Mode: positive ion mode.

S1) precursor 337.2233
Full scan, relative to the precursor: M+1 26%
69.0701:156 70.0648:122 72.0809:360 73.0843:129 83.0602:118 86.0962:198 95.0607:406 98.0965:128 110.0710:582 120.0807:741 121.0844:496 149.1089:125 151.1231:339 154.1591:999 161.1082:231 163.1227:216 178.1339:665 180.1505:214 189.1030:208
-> Ion formula probably C17H29N4O3+. Estimated probability 0.63. Elutes at 2.4 min. Collision energy 50.
Assigned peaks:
69.0701 C5H9+
70.0648 C4H8N+
72.0809 C4H10N+
83.0602 C4H7N2+
86.0962 C5H12N+
95.0607 C5H7N2+
98.0965 C6H12N+
110.0710 C5H8N3+
120.0807 C8H10N+
151.1231 C9H15N2+ (C8H14N2O3 lost)
154.1591 C10H20N+ (C7H9N3O3 lost)
163.1227 C10H15N2+ (C7H14N2O3 lost)
178.1339 C10H16N3+ (C7H13NO3 lost)
189.1030 C11H13N2O+ (C6H16N2O2 lost)

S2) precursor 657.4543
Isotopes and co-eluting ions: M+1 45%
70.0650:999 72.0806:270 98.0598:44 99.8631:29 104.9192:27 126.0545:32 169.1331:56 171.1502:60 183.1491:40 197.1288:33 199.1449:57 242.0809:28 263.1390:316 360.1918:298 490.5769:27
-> Fragments with one fitting formula: 169.1331 C9H17N2O+, 72.0806 C4H10N+, 70.0650 C4H8N+. Ranked ion formulas (unconfirmed): C32H61N6O8+ (79% of fragment height). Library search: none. Elutes at 2.3 min. Collision energy 50.

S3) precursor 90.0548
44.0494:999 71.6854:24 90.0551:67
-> Likely formula C3H7NO2 ([M+H]+, ion C3H8NO2+). A better scan would help confirm this. Estimated probability 0.78. Elutes at 2.4 min. Collision energy 50.
Assigned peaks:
44.0494 C2H6N+ (CH2O2 lost)
90.0551 C3H8NO2+ (precursor)
Chance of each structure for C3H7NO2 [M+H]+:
Alanine, CC(N)C(=O)O 0.31
beta-Alanine, NCCC(=O)O 0.03
Sarcosine, CNCC(=O)O 0.03
none of these 0.63

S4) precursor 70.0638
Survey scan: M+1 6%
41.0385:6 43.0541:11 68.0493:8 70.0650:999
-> Ion formula probably C4H8N+. Estimated probability 0.88. Elutes at 2.4 min. Collision energy 50.
Assigned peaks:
41.0385 C3H5+ (CH3N lost)
43.0541 C3H7+ (HCN lost)
70.0650 C4H8N+ (precursor)

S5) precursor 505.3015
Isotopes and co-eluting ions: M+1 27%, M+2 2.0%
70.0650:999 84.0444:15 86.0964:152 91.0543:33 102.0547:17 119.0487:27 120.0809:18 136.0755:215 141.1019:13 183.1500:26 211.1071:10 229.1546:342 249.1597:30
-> Tentatively CCC(C)C(NC(=O)C1CCCN1C(=O)C(NC(=O)C(N)Cc1ccc(O)cc1)C(C)CC)C(=O)O or a related isomer (C26H40N4O6, [M+H]+). Estimated probability 0.52. Elutes at 2.4 min. Collision energy 50.
Assigned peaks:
70.0650 C4H8N+
86.0964 C5H12N+
136.0755 C8H10NO+
229.1546 C11H21N2O3+

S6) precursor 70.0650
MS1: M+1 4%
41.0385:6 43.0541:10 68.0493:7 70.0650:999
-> The ion is C4H8N+. Estimated probability 0.99. Elutes at 2.5 min. Collision energy 50.
Assigned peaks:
41.0385 C3H5+ (CH3N lost)
43.0541 C3H7+ (HCN lost)
70.0650 C4H8N+ (precursor)

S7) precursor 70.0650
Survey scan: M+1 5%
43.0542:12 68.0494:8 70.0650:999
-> The ion is C4H8N+. Estimated probability 0.99. Elutes at 2.4 min. Collision energy 50.
Assigned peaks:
43.0542 C3H7+ (HCN lost)
70.0650 C4H8N+ (precursor)

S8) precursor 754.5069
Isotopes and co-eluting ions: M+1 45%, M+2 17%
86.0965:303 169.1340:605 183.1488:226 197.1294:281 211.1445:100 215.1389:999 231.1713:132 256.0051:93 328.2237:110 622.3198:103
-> Ion formula probably C37H68N7O9+. Estimated probability 0.57. Elutes at 2.4 min. Collision energy 50.
Assigned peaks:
86.0965 C5H12N+
169.1340 C9H17N2O+
183.1488 C10H19N2O+
211.1445 C11H19N2O2+
215.1389 C10H19N2O3+

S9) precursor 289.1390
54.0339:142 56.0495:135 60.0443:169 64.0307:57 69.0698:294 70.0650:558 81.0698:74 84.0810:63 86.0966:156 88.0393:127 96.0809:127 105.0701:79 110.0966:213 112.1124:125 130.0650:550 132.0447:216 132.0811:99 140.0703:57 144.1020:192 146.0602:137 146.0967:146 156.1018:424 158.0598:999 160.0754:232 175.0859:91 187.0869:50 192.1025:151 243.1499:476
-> Ion formula probably C12H21N2O6+. This spectrum alone may not be enough to confirm it. Estimated probability 0.78. The spectrum may be mixed. Elutes at 2.3 min. Collision energy 50.
Assigned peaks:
54.0339 C3H4N+
56.0495 C3H6N+
60.0443 C2H6NO+
69.0698 C5H9+
70.0650 C4H8N+
81.0698 C6H9+
84.0810 C5H10N+
86.0966 C5H12N+
88.0393 C3H6NO2+
96.0809 C6H10N+ (C6H11NO6 lost)
105.0701 C8H9+ (C4H12N2O6 lost)
110.0966 C7H12N+ (C5H9NO6 lost)
112.1124 C7H14N+ (C5H7NO6 lost)
130.0650 C9H8N+ (C3H13NO6 lost)
132.0447 C8H6NO+ (C4H15NO5 lost)
132.0811 C9H10N+ (C3H11NO6 lost)
140.0703 C7H10NO2+ (C5H11NO4 lost)
144.1020 C7H14NO2+ (C5H7NO4 lost)
146.0602 C9H8NO+ (C3H13NO5 lost)
146.0967 C10H12N+ (C2H9NO6 lost)
156.1018 C8H14NO2+ (C4H7NO4 lost)
158.0598 C10H8NO+ (C2H13NO5 lost)
160.0754 C10H10NO+ (C2H11NO5 lost)
175.0859 C10H11N2O+ (C2H10O5 lost)
187.0869 C11H11N2O+ (CH10O5 lost)
192.1025 C11H14NO2+ (CH7NO4 lost)

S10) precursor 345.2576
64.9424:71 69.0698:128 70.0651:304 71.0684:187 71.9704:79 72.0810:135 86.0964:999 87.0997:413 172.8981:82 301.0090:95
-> Tentatively Leu-Ile-Val, CCC(C)C(NC(=O)C(N)CC(C)C)C(=O)NC(C(=O)O)C(C)C or a related isomer (C17H33N3O4, [M+H]+). What was isolated is the M+1 isotope of that ion. Estimated probability 0.51. Elutes at 2.3 min. Collision energy 50.

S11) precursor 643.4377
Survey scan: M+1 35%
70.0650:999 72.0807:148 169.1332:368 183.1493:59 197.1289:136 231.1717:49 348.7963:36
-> Ion formula probably C31H59N6O8+. Estimated probability 0.57. Elutes at 2.4 min. Collision energy 50.
Assigned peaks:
70.0650 C4H8N+
72.0807 C4H10N+
169.1332 C9H17N2O+
183.1493 C10H19N2O+
197.1289 C10H17N2O2+

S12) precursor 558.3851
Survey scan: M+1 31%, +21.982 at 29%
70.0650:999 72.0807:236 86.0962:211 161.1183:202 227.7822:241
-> Fragments with one fitting formula: 86.0962 C5H12N+, 72.0807 C4H10N+, 70.0650 C4H8N+. No confident formula. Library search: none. Elutes at 2.4 min. Collision energy 50.

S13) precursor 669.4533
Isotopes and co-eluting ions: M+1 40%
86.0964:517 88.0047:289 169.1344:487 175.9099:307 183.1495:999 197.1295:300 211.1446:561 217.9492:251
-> Ion formula probably C33H61N6O8+. Estimated probability 0.72. Elutes at 2.4 min. Collision energy 50.
Assigned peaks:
86.0964 C5H12N+
183.1495 C10H19N2O+
211.1446 C11H19N2O2+

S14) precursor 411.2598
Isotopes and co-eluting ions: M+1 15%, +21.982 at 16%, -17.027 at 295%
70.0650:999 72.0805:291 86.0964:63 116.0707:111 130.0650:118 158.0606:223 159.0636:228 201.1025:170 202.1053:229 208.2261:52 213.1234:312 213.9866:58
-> Tentatively CC(C)C(N)C(=O)NC(C(=O)N1CCCC1C(=O)N1CCCC1C(=O)O)C(C)C or a related isomer (C20H34N4O5, [M+H]+). Class: Polypeptides. Estimated probability 0.64. Elutes at 2.3 min. Collision energy 50.
Assigned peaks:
70.0650 C4H8N+
72.0805 C4H10N+
86.0964 C5H12N+
116.0707 C5H10NO2+
130.0650 C9H8N+
158.0606 C10H8NO+
201.1025 C12H13N2O+
213.1234 C10H17N2O3+ (C10H18N2O2 lost)
Chance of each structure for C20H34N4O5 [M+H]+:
CC(C)C(N)C(=O)NC(C(=O)N1CCCC1C(=O)N1CCCC1C(=O)O)C(C)C 0.64
Pro-Val-Val-Pro, CC(C)C(NC(=O)C1CCCN1)C(=O)NC(C(=O)N1CCCC1C(=O)O)C(C)C 0.03
none of these 0.33

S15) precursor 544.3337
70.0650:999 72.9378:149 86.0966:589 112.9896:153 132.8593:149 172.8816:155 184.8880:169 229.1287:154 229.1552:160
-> Ion formula probably C25H46N5O8+. Estimated probability 0.70. The spectrum may be mixed. Elutes at 2.4 min. Collision energy 50.
Assigned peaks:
70.0650 C4H8N+
86.0966 C5H12N+
229.1287 C9H17N4O3+
229.1552 C11H21N2O3+

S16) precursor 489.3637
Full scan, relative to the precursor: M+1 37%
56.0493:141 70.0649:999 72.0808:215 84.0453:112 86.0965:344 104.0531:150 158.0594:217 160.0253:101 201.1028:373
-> Ion formula probably C24H49N4O6+. This ion alone may not settle the call. Estimated probability 0.64. Elutes at 2.4 min. Collision energy 50.
Assigned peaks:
56.0493 C3H6N+
70.0649 C4H8N+
72.0808 C4H10N+
86.0965 C5H12N+
158.0594 C10H8NO+
201.1028 C12H13N2O+

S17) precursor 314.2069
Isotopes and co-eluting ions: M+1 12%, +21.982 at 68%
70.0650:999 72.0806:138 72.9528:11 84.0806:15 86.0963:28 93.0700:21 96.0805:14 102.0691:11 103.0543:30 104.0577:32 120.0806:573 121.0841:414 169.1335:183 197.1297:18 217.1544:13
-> Tentatively Pro-Val-Val, CC(C)C(NC(=O)C(NC(=O)C1CCCN1)C(C)C)C(=O)O or a related isomer (C15H27N3O4, [M+H]+). Estimated probability 0.65. Elutes at 2.4 min. Collision energy 50.
Assigned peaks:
70.0650 C4H8N+
72.0806 C4H10N+
120.0806 C8H10N+ (C7H18N2O4 lost)
169.1335 C9H17N2O+ (C6H11NO3 lost)
Chance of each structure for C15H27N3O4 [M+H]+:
Pro-Val-Val, CC(C)C(NC(=O)C(NC(=O)C1CCCN1)C(C)C)C(=O)O 0.65
none of these 0.35

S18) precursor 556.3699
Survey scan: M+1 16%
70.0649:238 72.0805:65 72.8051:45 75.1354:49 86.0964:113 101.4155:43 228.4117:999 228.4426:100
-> Ion formula probably C27H50N5O7+. Some main peaks are unassigned, so the spectrum may be mixed. Elutes at 2.4 min. Collision energy 50.

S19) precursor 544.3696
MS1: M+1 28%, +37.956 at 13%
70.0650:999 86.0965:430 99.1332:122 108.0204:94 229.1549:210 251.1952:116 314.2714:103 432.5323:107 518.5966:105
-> Fragments with one fitting formula: 86.0965 C5H12N+, 70.0650 C4H8N+. No confident formula. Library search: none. Elutes at 2.4 min. Collision energy 50.

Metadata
Sample origin: Escherichia coli
MS platform: Thermo Orbitrap Exploris 240
Sample: strain: clinical isolate; time: 4 h; material: culture supernatant; treatment: untreated growth control
Data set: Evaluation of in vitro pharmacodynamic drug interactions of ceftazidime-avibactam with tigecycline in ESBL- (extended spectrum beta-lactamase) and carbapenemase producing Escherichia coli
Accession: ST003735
